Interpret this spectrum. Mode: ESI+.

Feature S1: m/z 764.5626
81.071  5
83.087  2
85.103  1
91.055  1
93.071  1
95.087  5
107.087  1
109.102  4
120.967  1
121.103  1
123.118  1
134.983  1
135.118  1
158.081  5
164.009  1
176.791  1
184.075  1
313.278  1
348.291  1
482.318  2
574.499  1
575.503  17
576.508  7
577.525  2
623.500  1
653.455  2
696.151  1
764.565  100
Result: Probably HexCer 36:2;O3, C42H79NO9, as [M+Na]+. A better scan would help confirm this. (p = 0.71). It comes off at 416 s.

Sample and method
Sample origin: Zea mays
Mass spectrometer: Q-Exactive
Method: Q-Exactive LC-MS/MS
Health: healthy
Study: 3D-Maize I
